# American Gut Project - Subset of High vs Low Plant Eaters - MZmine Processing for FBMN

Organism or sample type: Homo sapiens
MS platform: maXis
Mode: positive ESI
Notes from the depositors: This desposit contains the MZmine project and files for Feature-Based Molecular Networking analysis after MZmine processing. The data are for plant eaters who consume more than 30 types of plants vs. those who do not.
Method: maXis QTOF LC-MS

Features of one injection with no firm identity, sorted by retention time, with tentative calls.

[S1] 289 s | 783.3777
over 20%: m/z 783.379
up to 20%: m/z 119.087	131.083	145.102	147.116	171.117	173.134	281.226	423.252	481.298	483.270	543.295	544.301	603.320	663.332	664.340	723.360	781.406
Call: Small ions: 171.117 C13H15+.

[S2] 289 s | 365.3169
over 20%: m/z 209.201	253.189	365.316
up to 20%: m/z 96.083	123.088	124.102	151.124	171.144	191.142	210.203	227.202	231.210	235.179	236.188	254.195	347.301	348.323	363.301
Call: No confident match or formula.

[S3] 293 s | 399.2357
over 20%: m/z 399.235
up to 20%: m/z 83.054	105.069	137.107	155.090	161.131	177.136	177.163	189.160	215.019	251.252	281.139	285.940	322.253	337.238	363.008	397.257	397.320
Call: Ion formula probably C19H36NaO7+. This ion alone may not settle the call.

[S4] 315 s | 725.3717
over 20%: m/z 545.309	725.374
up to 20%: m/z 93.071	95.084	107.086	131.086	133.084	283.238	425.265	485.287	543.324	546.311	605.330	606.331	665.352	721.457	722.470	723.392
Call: Neutral losses: C2H4O2 to 665.352, C6H12O6 to 545.309. Small ions: 131.086 C10H11+.

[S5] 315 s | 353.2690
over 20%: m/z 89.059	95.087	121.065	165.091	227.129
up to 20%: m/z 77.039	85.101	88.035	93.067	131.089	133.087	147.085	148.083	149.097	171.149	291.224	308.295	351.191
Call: C21H37O4+; most likely C21H36O4 as [M+H]+. No structure assigned. (p = 0.72).
Annotated peaks: 77.039 = C6H5+ | 85.101 = C6H13+ | 121.065 = C8H9O+ | 149.097 = C10H13O+ | 165.091 = C10H13O2+ (loss of C11H24O2) | 227.129 = C12H19O4+ (loss of C9H18)

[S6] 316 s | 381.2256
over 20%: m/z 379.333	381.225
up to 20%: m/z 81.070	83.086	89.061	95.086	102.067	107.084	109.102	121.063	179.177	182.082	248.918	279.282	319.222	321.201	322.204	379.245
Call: Small ions: 109.102 C8H13+, 83.086 C6H11+, 81.070 C6H9+.

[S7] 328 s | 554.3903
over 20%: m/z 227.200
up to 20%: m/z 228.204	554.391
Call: C27H56NO10+; most likely C27H52O10 as [M+NH4]+. No structure assigned. (p = 0.79).
Annotated peaks: 227.200 = C14H27O2+ | 554.391 = C27H56NO10+ (precursor)

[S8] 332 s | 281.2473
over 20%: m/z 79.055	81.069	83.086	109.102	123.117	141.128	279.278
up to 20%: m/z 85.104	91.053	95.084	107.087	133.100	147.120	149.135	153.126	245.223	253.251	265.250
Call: The ion is C18H33O2+. This scan alone may not settle the call. (p = 0.98).
Annotated peaks: 79.055 = C6H7+ | 81.069 = C6H9+ | 83.086 = C6H11+ (loss of C12H22O2) | 109.102 = C8H13+ (loss of C10H20O2) | 123.117 = C9H15+ (loss of C9H18O2) | 133.100 = C10H13+ (loss of C8H20O2) | 141.128 = C9H17O+ (loss of C9H16O)

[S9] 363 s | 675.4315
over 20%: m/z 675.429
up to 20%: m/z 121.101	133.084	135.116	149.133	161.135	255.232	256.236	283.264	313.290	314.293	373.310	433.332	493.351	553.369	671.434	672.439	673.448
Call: Small ions: 149.133 C11H17+, 121.101 C9H13+.

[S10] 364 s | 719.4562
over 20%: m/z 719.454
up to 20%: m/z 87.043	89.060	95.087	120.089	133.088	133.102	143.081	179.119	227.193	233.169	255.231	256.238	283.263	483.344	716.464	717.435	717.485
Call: Small ions: 143.081 C6H11N2O2+, 89.060 C4H9O2+.

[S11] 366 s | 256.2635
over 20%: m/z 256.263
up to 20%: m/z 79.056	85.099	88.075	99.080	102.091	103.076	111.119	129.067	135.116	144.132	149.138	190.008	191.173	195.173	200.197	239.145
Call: C16H34NO+; most likely C16H33NO as [M+H]+. No structure assigned.

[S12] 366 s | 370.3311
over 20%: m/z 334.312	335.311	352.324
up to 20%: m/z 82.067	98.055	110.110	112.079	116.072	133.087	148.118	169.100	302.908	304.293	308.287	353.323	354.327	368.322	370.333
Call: The ion is C22H44NO3+.

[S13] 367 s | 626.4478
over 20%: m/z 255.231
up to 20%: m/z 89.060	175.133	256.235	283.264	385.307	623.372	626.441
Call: Ion formula probably C31H64NO11+. (p = 0.50).
Structure candidates for C31H60O11 [M+NH4]+, most likely first: CCCCCCCCCCCCCC(=O)OCCOCCOCCOCCOCCOCCOCCOCCC(=O)O (in silico): 0.09 | CCCCCCCCCCCCCC(=O)OCCOCCOCCOCCOCCOCCOCCOCC(=O)OC (in silico): 0.03 | something else: 0.88
Annotated peaks: 89.060 = C4H9O2+ | 255.231 = C16H31O2+ | 283.264 = C18H35O2+ | 626.441 = C31H64NO11+ (precursor)

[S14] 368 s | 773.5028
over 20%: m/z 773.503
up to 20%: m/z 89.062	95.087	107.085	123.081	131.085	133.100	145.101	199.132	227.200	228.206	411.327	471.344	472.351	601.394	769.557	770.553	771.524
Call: Small ions: 145.101 C11H13+, 131.085 C10H11+, 107.085 C8H11+.

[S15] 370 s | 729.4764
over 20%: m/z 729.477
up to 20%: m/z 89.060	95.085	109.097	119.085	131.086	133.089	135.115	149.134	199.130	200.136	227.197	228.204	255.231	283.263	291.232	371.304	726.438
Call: Small ions: 131.086 C10H11+, 89.060 C4H9O2+.

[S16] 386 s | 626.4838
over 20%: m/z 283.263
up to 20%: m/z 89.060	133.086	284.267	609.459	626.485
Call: Tentatively CCCCCCCCCCCCCCCC(=O)OCCOCCOCCOCCOCCOCCOCCOCCO or a related isomer (C32H64O10, [M+NH4]+). (p = 0.52).
Structure candidates for C32H64O10 [M+NH4]+, most likely first: CCCCCCCCCCCCCCCC(=O)OCCOCCOCCOCCOCCOCCOCCOCCO: 0.40 | something else: 0.60
Annotated peaks: 133.086 = C6H13O3+ | 283.263 = C18H35O2+ | 609.459 = C32H65O10+ (loss of NH3) | 626.485 = C32H68NO10+ (precursor)

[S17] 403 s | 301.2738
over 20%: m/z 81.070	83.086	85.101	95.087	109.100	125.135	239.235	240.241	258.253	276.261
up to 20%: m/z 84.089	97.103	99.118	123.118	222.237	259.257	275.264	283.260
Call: The ion is C18H37O3+.

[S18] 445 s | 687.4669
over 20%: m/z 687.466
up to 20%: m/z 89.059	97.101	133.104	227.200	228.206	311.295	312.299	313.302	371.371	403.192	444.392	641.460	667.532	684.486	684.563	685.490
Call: Neutral losses: CH2O2 to 641.460. Small ions: 97.101 C7H13+, 89.059 C4H9O2+.

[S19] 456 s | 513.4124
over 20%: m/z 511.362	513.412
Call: Ion formula probably C28H58NaO6+. This ion alone may not settle the call.

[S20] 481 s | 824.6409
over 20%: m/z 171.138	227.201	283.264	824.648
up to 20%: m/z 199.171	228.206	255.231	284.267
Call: C44H90NO12+; most likely C44H86O12 as [M+NH4]+. No structure assigned. (p = 0.78).
Structure candidates for C44H86O12 [M+NH4]+, most likely first: CCCCCCCCCCCCCC(=O)OCCOCCOCCOCCOCCOCCOCCOCCOCCOC(=O)CCCCCCCCCCC (in silico): 0.19 | something else: 0.81
Annotated peaks: 171.138 = C10H19O2+ | 227.201 = C14H27O2+ | 255.231 = C16H31O2+ | 283.264 = C18H35O2+ | 824.648 = C44H90NO12+ (precursor)

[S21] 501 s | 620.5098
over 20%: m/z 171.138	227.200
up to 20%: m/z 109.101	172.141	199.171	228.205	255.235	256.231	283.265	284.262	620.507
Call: Tentatively CCCCCCCCCCCCCCCC(=O)OCCOCCOCCOCCOCCOC(=O)CCCCCCC or a related isomer (C34H66O8, [M+NH4]+). Class: Fatty Acyls. (p = 0.52).
Structure candidates for C34H66O8 [M+NH4]+, most likely first: CCCCCCCCCCCC(=O)OCCOCCOCCOCCOCCOC(=O)CCCCCCCCCCC: 0.30 | CCCCCCCCCCCCCCCC(=O)OCCOCCOCCOCCOCCOC(=O)CCCCCCC: 0.30 | CCCCCCCCCCCCCCCC(=O)OCCOCCOCCOCCOCCOC(=O)C(CC)CCCC: 0.04 | something else: 0.36
Annotated peaks: 171.138 = C10H19O2+ | 227.200 = C14H27O2+ | 283.265 = C18H35O2+ | 620.507 = C34H70NO8+ (precursor)

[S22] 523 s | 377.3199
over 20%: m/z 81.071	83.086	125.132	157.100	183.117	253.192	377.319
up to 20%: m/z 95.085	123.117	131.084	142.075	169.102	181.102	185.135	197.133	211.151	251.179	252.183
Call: The ion is C28H41+. Class: Steroids and steroid derivatives. This scan alone may not settle the call. (p = 0.97).
Annotated peaks: 81.071 = C6H9+ | 83.086 = C6H11+ | 95.085 = C7H11+ | 123.117 = C9H15+ | 125.132 = C9H17+ | 157.100 = C12H13+ | 169.102 = C13H13+ | 181.102 = C14H13+ (loss of C14H28) | 183.117 = C14H15+ (loss of C14H26) | 197.133 = C15H17+ (loss of C13H24) | 251.179 = C19H23+ (loss of C9H18) | 377.319 = C28H41+ (precursor)

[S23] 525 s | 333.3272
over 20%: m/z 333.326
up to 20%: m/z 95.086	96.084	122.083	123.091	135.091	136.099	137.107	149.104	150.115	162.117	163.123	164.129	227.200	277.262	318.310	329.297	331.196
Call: Ion formula probably C22H41N2+. (p = 0.57).
Annotated peaks: 95.086 = C7H11+ | 122.083 = C7H10N2+• | 123.091 = C7H11N2+ | 135.091 = C8H11N2+ (loss of C14H30) | 136.099 = C8H12N2+• | 137.107 = C8H13N2+ (loss of C14H28) | 150.115 = C9H14N2+• | 163.123 = C10H15N2+ (loss of C12H26) | 333.326 = C22H41N2+ (precursor)

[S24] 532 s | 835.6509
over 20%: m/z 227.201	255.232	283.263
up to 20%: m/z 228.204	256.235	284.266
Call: Tentatively CCCCCCCCCCCCCCCC(=O)OCCOCCOCCOCCOCCOCCOCCOCCOCCOC(=O)CCCCCCCCCCC or a related isomer (C46H90O12, [M+H]+). (p = 0.67).
Annotated peaks: 227.201 = C14H27O2+ | 255.232 = C16H31O2+ | 283.263 = C18H35O2+

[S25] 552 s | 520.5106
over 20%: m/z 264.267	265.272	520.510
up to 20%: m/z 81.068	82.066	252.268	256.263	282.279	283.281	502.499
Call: The ion is C34H66NO2+.
